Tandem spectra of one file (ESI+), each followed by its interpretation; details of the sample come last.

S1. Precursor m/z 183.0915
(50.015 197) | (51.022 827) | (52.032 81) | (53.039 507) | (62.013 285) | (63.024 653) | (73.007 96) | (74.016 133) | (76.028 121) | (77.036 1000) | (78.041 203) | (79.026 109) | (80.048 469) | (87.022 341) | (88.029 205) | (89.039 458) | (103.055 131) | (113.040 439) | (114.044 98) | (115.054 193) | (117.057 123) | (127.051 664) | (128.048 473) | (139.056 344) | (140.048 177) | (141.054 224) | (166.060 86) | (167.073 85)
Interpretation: Ion C12H11N2+, likely [M+H]+ of C12H10N2; structure open. Elutes at 1.7 min.
Assigned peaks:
- 140.048 = C10H6N+
- 128.048 = C9H6N+
- 115.054 = C9H7+
- 103.055 = C8H7+
- 89.039 = C7H5+
- 80.048 = C5H6N+
- 63.024 = C5H3+
- 53.039 = C4H5+
- 51.022 = C4H3+
Candidates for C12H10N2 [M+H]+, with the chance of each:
- 5,10-dihydrophenazine, c1ccc2c(c1)Nc1ccccc1N2 (0.16)
- none of these (0.84)

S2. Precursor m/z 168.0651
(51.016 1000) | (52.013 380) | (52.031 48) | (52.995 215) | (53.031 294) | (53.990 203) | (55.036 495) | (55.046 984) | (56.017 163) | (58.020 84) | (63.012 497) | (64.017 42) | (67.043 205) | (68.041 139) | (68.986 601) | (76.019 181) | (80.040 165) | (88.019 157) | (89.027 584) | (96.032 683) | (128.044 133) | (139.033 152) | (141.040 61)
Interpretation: Ion formula probably C8H10NO3+. This scan alone may not settle the call. Some main peaks are unassigned, so the spectrum may be mixed. Elutes at 1.5 min.

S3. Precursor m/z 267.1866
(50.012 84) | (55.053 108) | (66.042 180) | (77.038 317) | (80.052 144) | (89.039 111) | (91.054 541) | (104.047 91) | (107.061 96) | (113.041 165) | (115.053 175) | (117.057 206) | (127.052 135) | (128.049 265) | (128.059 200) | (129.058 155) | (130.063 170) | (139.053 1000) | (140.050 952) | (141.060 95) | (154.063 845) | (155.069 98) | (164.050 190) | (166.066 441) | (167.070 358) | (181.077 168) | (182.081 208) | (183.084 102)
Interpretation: Reads as calcium adduct ion (CaC14H29NO+). Elutes at 1.7 min.

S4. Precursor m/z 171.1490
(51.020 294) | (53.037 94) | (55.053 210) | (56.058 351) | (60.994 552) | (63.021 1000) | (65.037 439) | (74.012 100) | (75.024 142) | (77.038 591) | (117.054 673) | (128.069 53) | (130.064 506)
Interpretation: Ion formula C9H19N2O+; adduct and structure open. This scan alone may not settle the call. Some main peaks are unassigned, so the spectrum may be mixed. Elutes at 1.5 min.

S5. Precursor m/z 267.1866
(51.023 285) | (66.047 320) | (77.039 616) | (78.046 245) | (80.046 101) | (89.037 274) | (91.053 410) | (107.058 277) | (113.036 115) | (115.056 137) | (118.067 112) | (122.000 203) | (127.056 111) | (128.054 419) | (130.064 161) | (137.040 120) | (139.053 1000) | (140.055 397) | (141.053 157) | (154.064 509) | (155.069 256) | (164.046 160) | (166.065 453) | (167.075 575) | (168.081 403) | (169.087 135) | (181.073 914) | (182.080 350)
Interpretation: Reads as calcium adduct ion (CaC14H29NO+). Elutes at 1.8 min.

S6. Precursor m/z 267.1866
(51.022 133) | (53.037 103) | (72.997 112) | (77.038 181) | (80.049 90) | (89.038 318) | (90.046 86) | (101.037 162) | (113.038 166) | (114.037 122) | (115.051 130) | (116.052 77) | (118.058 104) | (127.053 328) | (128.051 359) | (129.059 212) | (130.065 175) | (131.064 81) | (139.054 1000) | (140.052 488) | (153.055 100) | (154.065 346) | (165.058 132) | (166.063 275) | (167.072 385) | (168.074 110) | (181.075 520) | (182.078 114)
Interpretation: Reads as calcium adduct ion (CaC14H29NO+). Elutes at 1.7 min.

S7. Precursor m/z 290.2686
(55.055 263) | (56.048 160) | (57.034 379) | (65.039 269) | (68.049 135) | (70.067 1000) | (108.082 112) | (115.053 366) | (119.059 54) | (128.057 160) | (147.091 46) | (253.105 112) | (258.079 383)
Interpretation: Ion formula C16H36NO3+; adduct and structure open. This scan alone may not settle the call. Some main peaks are unassigned, so the spectrum may be mixed. Elutes at 1.7 min.

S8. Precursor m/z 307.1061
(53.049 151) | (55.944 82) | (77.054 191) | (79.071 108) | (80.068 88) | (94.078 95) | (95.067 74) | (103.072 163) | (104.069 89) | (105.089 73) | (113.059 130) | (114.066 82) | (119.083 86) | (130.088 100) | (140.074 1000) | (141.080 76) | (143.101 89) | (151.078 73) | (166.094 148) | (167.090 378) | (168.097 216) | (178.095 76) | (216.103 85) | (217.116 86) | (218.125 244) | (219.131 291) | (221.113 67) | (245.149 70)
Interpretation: Fragments with one fitting formula: 105.089 C5H13O2+, 104.069 C4H10NO2+. Elutes at 1.6 min.

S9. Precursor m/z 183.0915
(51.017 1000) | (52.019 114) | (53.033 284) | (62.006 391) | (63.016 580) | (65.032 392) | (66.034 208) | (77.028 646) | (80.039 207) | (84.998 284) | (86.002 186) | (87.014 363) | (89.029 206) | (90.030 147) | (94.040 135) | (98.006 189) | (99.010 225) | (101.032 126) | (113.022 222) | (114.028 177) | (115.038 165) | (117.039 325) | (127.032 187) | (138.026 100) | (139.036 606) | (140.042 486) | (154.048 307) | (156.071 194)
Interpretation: Ion formula C12H11N2+; adduct and structure open. This scan alone may not settle the call. Some main peaks are unassigned, so the spectrum may be mixed. Elutes at 1.7 min.

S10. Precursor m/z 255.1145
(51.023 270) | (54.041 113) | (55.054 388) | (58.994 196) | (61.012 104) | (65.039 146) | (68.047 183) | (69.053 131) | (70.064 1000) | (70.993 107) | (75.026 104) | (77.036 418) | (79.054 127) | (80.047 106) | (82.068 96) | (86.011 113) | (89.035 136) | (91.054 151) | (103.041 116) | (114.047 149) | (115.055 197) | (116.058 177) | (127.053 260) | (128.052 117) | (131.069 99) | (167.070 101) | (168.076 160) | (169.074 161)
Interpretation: Ion formula probably C15H15N2O2+. This scan alone may not settle the call. Elutes at 1.6 min.
Assigned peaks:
- 169.074 = C11H9N2+
- 127.053 = C10H7+
- 115.055 = C9H7+
- 91.054 = C7H7+
- 89.035 = C2H5N2O2+
- 79.054 = C6H7+
- 70.064 = C4H8N+
- 65.039 = C5H5+
- 55.054 = C4H7+
- 51.023 = C4H3+

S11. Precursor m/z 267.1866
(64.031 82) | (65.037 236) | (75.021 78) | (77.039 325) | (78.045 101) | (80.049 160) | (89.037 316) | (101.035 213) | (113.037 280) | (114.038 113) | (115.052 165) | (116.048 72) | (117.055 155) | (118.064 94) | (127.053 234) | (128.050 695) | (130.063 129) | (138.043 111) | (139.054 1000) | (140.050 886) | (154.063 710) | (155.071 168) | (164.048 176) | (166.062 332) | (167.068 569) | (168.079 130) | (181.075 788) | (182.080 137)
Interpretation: Reads as calcium adduct ion (CaC14H29NO+). Elutes at 1.7 min.

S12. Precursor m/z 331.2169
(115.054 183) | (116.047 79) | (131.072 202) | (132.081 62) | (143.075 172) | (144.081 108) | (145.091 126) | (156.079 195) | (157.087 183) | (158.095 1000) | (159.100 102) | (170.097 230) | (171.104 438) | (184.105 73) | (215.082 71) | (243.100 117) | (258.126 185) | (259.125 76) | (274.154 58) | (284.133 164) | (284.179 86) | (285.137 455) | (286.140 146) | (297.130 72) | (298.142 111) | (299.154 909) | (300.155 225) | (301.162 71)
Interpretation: Tentatively CN1C(=CC2=[N+](C)c3ccccc3C2(C)C)C(C)(C)c2ccccc21 (C23H27N2, [M]+). Some main peaks are unassigned, so the spectrum may be mixed. Elutes at 1.7 min.

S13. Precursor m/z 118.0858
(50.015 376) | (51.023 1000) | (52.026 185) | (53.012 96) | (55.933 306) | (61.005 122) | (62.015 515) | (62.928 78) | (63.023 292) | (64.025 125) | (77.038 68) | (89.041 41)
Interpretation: Ion formula probably C5H12NO2+. Elutes at 1.6 min.

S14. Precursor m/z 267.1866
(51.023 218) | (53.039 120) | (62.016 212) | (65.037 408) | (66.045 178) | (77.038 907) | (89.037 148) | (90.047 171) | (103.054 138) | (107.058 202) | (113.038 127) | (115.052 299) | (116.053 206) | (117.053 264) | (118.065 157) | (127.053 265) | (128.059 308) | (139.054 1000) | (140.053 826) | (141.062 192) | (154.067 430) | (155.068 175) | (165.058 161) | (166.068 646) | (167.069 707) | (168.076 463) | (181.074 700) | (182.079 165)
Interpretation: Reads as calcium adduct ion (CaC14H29NO+). Elutes at 1.8 min.

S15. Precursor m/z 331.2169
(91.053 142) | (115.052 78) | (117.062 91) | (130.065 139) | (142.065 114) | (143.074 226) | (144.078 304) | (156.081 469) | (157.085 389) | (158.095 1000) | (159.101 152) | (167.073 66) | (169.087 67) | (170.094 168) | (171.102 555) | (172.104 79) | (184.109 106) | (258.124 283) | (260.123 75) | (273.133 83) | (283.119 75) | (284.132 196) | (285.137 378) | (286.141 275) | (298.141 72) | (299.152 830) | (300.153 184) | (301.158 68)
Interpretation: Tentatively CN1C(=CC2=[N+](C)c3ccccc3C2(C)C)C(C)(C)c2ccccc21 (C23H27N2, [M]+). Some main peaks are unassigned, so the spectrum may be mixed. Elutes at 1.7 min.

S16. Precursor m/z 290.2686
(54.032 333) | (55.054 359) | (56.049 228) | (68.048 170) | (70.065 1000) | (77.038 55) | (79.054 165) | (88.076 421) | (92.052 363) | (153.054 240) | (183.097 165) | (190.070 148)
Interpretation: Ion formula C16H36NO3+; adduct and structure open. This scan alone may not settle the call. Elutes at 1.7 min.
Assigned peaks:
- 88.076 = C4H10NO+
- 79.054 = C6H7+
- 77.038 = C6H5+
- 70.065 = C4H8N+
- 68.048 = C4H6N+
- 56.049 = C3H6N+
- 55.054 = C4H7+
- 54.032 = C3H4N+
Candidates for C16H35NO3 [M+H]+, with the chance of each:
- 2-[decyl-[2-(2-hydroxyethoxy)ethyl]amino]ethanol, CCCCCCCCCCN(CCO)CCOCCO (0.18)
- 2-[2-decoxyethyl(2-hydroxyethyl)amino]ethanol, CCCCCCCCCCOCCN(CCO)CCO (0.07)
- none of these (0.75)

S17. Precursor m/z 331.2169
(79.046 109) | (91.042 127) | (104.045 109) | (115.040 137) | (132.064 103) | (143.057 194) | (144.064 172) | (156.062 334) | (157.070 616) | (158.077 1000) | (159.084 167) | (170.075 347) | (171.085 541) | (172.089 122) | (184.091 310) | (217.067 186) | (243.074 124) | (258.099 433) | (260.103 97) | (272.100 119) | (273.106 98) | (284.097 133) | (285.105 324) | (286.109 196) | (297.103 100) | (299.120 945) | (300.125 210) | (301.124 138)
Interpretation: Ion formula probably C23H27N2+. This scan alone may not settle the call. Some main peaks are unassigned, so the spectrum may be mixed. Elutes at 1.7 min.

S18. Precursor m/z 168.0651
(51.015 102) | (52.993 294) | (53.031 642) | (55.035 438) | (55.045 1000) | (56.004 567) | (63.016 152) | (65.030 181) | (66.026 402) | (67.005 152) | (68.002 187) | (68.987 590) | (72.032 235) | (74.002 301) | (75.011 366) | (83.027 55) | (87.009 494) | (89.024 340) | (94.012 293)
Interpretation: Ion formula probably C8H10NO3+. Some main peaks are unassigned, so the spectrum may be mixed. Elutes at 1.5 min.

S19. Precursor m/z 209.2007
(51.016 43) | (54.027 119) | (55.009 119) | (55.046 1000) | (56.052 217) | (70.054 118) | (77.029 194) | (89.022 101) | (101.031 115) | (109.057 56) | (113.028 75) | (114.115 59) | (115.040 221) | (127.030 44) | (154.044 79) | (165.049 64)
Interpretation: Ion formula C13H25N2+; adduct and structure open. This scan alone may not settle the call. Some main peaks are unassigned, so the spectrum may be mixed. Elutes at 1.5 min.

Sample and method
Species: Antarctic bacteria
Instrument: Agilent QTOF
Medium: YES
Dataset: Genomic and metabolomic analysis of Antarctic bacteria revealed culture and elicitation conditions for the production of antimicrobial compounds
Tags: Metabolome, Antarctic, Bacteria
